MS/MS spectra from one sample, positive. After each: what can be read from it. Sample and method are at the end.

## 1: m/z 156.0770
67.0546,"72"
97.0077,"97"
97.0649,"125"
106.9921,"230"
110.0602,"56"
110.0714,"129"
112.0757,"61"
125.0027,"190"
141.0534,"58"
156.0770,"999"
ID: Likely formula C6H9N3O2 ([M+H]+, ion C6H10N3O2+). Eluted at 0.5 min.

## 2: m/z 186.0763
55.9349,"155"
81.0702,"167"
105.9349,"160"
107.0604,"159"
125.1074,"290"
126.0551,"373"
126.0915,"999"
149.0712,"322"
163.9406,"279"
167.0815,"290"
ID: Ion formula probably C8H12NO4+. Eluted at 0.5 min.

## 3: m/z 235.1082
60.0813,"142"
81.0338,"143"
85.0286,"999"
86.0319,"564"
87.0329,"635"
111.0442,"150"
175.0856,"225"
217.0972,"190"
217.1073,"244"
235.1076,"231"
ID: Likely formula C12H14N2O3 ([M+H]+, ion C12H15N2O3+). Eluted at 0.5 min.

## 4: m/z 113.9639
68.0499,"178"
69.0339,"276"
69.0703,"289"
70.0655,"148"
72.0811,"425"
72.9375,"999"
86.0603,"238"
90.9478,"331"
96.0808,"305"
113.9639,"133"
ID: Likely iron adduct ion: FeC2H4NO+. This scan alone may not settle the call. (p = 0.95). Eluted at 0.6 min.

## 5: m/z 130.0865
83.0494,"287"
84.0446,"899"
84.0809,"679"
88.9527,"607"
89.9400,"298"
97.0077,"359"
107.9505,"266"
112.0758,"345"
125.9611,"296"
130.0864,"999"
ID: Likely formula C6H11NO2 ([M+H]+, ion C6H12NO2+). (p = 0.79). Eluted at 0.6 min.
Annotated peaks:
- m/z 83.0494 C5H7O+
- m/z 84.0446 C4H6NO+
- m/z 84.0809 C5H10N+
- m/z 112.0758 C6H10NO+
- m/z 130.0864 C6H12NO2+ (precursor)

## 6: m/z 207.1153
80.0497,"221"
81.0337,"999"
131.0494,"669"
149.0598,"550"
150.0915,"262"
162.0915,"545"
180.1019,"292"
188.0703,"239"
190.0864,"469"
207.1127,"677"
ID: No confident match or formula. Eluted at 0.6 min.

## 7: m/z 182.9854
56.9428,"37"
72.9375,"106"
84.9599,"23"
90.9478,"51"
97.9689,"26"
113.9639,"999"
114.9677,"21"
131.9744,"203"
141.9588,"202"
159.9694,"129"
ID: Likely inorganic or metal-containing ion. (p = 0.80). Eluted at 0.6 min.

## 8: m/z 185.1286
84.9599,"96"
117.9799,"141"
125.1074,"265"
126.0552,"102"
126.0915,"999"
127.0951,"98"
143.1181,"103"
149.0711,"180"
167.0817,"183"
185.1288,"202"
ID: Likely formula C9H16N2O2 ([M+H]+, ion C9H17N2O2+). (p = 0.87). Eluted at 0.6 min.
Annotated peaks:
- m/z 125.1074 C7H13N2+
- m/z 126.0552 C6H8NO2+
- m/z 126.0915 C7H12NO+
- m/z 143.1181 C7H15N2O+
- m/z 185.1288 C9H17N2O2+ (precursor)
Possible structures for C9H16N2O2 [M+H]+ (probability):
- N-[3-(2-oxopyrrolidin-1-yl)propyl]acetamide, CC(=O)NCCCN1CCCC1=O: 39%
- N-(4-acetamidobutyl)prop-2-enamide, C=CC(=O)NCCCCNC(C)=O (in silico): 8%
- not listed: 53%

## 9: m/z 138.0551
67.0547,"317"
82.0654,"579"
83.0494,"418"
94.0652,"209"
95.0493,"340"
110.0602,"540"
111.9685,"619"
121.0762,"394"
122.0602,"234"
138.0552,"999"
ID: The ion is C7H8NO2+. (p = 0.99). Eluted at 0.6 min.
Annotated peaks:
- m/z 67.0547 C5H7+
- m/z 82.0654 C5H8N+
- m/z 83.0494 C5H7O+
- m/z 94.0652 C6H8N+
- m/z 95.0493 C6H7O+
- m/z 110.0602 C6H8NO+
- m/z 138.0552 C7H8NO2+ (precursor)

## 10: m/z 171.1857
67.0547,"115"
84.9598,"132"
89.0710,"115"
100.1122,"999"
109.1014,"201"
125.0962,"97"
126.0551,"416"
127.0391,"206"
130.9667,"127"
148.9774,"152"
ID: Likely formula C10H22N2 ([M+H]+, ion C10H23N2+). Much of the strong signal is not assigned to this ion. Eluted at 0.7 min.

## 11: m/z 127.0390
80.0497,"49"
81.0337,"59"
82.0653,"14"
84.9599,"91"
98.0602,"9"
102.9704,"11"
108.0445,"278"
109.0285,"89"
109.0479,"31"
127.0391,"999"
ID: The ion is C6H7O3+. Eluted at 0.7 min.

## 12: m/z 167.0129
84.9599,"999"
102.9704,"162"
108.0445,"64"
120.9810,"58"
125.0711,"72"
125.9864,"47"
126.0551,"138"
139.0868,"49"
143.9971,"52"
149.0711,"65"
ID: Likely calcium adduct ion: CaC5H7N2O2+. (p = 0.65). Eluted at 0.7 min.

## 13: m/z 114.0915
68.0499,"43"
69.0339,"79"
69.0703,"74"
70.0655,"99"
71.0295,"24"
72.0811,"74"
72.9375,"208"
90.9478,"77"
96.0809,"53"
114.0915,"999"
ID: The ion is C6H12NO+. (p = 1.00). Eluted at 0.8 min.
Annotated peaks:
- m/z 68.0499 C4H6N+
- m/z 69.0339 C4H5O+
- m/z 69.0703 C5H9+
- m/z 70.0655 C4H8N+
- m/z 72.0811 C4H10N+
- m/z 96.0809 C6H10N+
- m/z 114.0915 C6H12NO+ (precursor)
Possible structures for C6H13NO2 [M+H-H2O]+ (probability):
- Aminocaproic acid, NCCCCCC(=O)O: 13%
- 5-amino-3-methylpentanoic acid, CC(CCN)CC(=O)O: 4%
- not listed: 83%

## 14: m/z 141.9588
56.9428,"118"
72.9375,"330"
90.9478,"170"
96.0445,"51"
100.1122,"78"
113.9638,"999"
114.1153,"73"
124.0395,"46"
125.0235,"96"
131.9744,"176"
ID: Likely inorganic or metal-containing ion. (p = 0.80). Eluted at 0.8 min.

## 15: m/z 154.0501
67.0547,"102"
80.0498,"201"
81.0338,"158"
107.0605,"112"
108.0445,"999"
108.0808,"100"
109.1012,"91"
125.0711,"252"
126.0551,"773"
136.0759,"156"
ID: Likely formula C7H7NO3 ([M+H]+, ion C7H8NO3+). (p = 0.81). Eluted at 0.8 min.
Annotated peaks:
- m/z 67.0547 C5H7+
- m/z 80.0498 C5H6N+
- m/z 81.0338 C5H5O+
- m/z 108.0445 C6H6NO+
- m/z 126.0551 C6H8NO2+

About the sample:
Species: Homo sapiens
Acquired on: Q Exactive
Material: human milk
